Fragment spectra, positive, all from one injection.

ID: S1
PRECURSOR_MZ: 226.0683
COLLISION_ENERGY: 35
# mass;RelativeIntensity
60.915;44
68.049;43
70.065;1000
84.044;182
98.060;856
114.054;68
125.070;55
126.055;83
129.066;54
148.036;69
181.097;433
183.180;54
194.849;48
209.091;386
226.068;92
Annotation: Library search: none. No confident formula. The spectrum may be mixed. Eluted at 4.0 min.

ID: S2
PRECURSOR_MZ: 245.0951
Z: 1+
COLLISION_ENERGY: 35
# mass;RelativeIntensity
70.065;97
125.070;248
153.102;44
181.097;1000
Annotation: Tentatively Cyclo(L-Pro-OMet), C[S+]([O-])CCC1NC(=O)C2CCCN2C1=O or a related isomer (C10H16N2O3S, [M+H]+). Eluted at 4.0 min.
Annotated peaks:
181.097 C9H13N2O2+ (loss of CH4OS)
153.102 C8H13N2O+ (loss of C2H4O2S)
125.070 C6H9N2O+
70.065 C4H8N+
Structure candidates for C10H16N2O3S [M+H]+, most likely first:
Cyclo(L-Pro-OMet), C[S+]([O-])CCC1NC(=O)C2CCCN2C1=O (0.61)
something else (0.39)

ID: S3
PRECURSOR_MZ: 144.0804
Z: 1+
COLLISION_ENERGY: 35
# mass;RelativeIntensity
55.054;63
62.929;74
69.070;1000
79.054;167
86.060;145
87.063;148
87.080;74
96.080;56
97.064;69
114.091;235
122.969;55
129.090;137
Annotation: Ion formula probably C10H10N+. Eluted at 4.0 min.

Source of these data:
Organism or sample type: Homo sapiens
Mass spectrometer: Obitrap ID-X Tribrid
Clinical group: deceased body donor
Decomposition stage: Skeletonised
Time: 790 days post-mortem
Material: tibial bone
Method: HILIC, positive ESI, metabolomics
Data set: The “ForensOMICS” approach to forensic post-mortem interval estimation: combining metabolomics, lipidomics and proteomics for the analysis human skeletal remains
